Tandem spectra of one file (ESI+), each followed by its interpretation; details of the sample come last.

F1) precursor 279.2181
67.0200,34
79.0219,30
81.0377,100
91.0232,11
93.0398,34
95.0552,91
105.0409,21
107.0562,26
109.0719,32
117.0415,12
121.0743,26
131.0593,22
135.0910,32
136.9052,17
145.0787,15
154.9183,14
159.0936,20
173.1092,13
Low-mass fragments fit 135.0910 C8H11N2+. RT = 5.0 min

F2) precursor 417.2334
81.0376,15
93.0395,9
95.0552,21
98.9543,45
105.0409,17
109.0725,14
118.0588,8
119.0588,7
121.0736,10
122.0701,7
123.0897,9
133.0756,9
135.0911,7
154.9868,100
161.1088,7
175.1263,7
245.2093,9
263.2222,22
Low-mass fragments fit 135.0911 C8H11N2+, 133.0756 C8H9N2+. RT = 5.0 min

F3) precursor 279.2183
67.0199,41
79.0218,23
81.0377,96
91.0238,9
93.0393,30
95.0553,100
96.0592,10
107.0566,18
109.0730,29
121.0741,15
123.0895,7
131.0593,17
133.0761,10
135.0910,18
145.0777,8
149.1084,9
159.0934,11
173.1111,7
Low-mass fragments fit 135.0910 C8H11N2+, 133.0761 C8H9N2+. RT = 5.1 min

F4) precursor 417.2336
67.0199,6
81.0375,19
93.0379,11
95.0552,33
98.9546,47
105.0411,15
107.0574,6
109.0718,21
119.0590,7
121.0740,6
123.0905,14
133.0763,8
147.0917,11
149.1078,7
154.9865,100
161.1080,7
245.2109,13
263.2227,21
Low-mass fragments fit 149.1078 C9H13N2+, 147.0917 C9H11N2+, 133.0763 C8H9N2+. RT = 5.1 min

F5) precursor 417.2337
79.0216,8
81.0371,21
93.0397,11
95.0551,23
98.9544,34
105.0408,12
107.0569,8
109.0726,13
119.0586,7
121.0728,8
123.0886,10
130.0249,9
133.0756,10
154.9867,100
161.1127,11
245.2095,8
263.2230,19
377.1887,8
Low-mass fragments fit 133.0756 C8H9N2+. RT = 5.1 min

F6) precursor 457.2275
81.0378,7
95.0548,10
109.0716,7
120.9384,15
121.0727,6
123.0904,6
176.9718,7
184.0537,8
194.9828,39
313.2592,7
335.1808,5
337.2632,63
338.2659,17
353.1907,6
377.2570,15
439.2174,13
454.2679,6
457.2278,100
Losses from the precursor: H2O to 439.2174. RT = 5.1 min

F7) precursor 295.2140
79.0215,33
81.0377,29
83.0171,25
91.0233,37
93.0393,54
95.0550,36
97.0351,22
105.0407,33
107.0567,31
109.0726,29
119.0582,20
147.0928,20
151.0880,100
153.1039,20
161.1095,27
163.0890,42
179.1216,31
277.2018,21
Losses from the precursor: H2O to 277.2018. RT = 5.2 min

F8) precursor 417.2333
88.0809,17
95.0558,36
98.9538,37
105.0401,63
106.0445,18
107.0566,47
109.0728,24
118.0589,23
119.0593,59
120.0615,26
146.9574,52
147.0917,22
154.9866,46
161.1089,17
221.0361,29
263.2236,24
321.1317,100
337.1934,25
Low-mass fragments fit 147.0917 C9H11N2+. RT = 5.2 min

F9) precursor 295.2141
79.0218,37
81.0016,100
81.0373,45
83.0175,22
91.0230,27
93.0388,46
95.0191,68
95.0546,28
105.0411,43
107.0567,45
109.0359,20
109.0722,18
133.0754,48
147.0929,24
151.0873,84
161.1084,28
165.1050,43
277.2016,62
Low-mass fragments fit 133.0754 C8H9N2+. RT = 5.3 min

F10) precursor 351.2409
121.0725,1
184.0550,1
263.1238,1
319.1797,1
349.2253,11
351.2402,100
Ion formula probably C21H32N2NaO+. RT = 5.3 min

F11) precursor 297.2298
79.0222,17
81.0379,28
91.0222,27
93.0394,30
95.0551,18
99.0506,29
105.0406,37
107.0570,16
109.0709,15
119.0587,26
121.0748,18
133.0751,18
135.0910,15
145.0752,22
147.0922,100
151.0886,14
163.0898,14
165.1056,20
Low-mass fragments fit 145.0752 C9H9N2+, 135.0910 C8H11N2+. Tentative formulas, best first: C15H29N4O2+ (30% of fragment height). RT = 5.3 min

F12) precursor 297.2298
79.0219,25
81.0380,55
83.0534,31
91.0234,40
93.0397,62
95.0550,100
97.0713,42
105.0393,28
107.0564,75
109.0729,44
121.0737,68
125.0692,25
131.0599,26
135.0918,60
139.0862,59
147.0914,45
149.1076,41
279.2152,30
Low-mass fragments fit 149.1076 C9H13N2+, 147.0914 C9H11N2+, 135.0918 C8H11N2+. RT = 5.4 min

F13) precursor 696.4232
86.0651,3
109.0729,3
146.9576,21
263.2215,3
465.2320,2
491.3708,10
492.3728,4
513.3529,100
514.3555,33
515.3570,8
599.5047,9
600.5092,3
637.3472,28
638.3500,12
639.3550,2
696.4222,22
Losses from the precursor: C3H9N to 637.3472. Likely formula C35H64NO9P ([M+Na]+, ion C35H64NNaO9P+). RT = 5.4 min.
Chance of each structure for C35H64NO9P [M+Na]+: CCCCCCCCCCCCCCCC(=O)OCC(COP(=O)([O-])OCC[N+](C)(C)C)OC(=O)CCCCCCc1ccco1 (in silico) (6%) | none of these (94%)

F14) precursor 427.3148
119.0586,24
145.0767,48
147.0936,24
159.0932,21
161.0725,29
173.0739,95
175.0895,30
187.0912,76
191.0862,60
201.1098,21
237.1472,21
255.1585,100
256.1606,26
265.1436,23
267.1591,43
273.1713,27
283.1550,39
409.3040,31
Losses from the precursor: H2O to 409.3040. RT = 5.7 min

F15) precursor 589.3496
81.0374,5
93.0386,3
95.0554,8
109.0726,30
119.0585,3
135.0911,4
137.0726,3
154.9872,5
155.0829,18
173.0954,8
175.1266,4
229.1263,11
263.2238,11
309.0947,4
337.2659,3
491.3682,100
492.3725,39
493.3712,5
Ion formula probably C30H54O9P+. Another ion of the same compound would help confirm this. RT = 5.8 min

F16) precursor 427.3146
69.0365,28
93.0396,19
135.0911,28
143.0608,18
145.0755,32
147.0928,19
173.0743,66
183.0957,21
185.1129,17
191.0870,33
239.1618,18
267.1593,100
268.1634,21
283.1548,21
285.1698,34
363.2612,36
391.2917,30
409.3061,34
Losses from the precursor: 2 H2O to 391.2917. Low-mass fragments fit 145.0755 C9H9N2+, 143.0608 C9H7N2+, 135.0911 C8H11N2+. RT = 5.8 min

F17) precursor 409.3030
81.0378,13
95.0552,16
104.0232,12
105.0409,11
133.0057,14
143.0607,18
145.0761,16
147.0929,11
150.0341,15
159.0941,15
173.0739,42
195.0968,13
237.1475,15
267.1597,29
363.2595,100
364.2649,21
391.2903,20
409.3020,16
Losses from the precursor: H2O to 391.2903, C2H6O to 363.2595. Low-mass fragments fit 145.0761 C9H9N2+, 143.0607 C9H7N2+. RT = 5.8 min

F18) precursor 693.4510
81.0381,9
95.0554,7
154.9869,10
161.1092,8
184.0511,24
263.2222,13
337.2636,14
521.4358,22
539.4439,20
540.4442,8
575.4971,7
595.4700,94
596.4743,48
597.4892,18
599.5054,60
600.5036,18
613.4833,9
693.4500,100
Losses from the precursor: H3PO4 to 595.4700. Likely formula C39H65O8P ([M+H]+, ion C39H66O8P+). This scan alone may not settle the call. RT = 6.0 min

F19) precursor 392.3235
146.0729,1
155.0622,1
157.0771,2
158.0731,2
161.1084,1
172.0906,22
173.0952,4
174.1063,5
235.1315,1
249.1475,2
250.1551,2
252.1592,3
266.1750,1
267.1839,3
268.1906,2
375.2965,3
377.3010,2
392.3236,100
Losses from the precursor: NH3 to 375.2965. RT = 6.0 min

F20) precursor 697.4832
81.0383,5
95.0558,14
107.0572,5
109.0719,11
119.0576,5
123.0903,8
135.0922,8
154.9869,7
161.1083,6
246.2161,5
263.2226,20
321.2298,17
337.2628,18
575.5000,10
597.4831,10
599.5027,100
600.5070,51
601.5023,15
Losses from the precursor: H3PO4 to 599.5027. Likely formula C39H69O8P ([M+H]+, ion C39H70O8P+). RT = 6.3 min

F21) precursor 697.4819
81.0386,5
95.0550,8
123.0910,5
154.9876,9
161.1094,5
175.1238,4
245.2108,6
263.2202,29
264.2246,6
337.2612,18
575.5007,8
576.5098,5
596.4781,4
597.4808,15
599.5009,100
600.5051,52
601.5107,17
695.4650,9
Losses from the precursor: H3PO4 to 599.5009. Likely formula C39H69O8P ([M+H]+, ion C39H70O8P+). RT = 6.6 min

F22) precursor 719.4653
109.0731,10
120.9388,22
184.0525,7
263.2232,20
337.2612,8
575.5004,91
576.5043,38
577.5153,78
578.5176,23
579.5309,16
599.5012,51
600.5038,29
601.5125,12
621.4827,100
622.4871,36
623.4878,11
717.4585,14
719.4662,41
Ion formula probably C39H69NaO8P+. This scan alone may not settle the call. RT = 6.6 min

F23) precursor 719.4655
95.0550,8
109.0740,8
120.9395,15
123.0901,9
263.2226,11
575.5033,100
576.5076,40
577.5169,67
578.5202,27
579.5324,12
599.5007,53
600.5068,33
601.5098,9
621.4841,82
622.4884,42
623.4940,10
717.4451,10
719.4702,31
Likely formula C39H69O8P ([M+Na]+, ion C39H69NaO8P+). This scan alone may not settle the call. RT = 6.7 min

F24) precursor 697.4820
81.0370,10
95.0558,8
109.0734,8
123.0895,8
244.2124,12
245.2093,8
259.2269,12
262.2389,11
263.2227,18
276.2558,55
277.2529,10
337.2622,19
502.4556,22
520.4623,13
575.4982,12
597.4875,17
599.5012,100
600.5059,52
Losses from the precursor: H3PO4 to 599.5012. Likely formula C39H69O8P ([M+H]+, ion C39H70O8P+). This scan alone may not settle the call. RT = 6.7 min

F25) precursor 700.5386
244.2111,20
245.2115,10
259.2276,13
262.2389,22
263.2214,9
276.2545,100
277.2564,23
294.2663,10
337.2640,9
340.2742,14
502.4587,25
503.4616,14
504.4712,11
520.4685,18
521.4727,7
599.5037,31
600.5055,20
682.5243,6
A weak lead: HexCer 33:2;O3, C39H73NO9, [M+H]+. RT = 6.7 min

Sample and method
Sample origin: Chlorophyllum brunneum
Instrument: impact HD
Extract: methanol
Setting: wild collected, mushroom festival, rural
Material: mushroom fruiting body tissue
Data set: Mount Pisgah Mushrooms 2019 Samples
MassIVE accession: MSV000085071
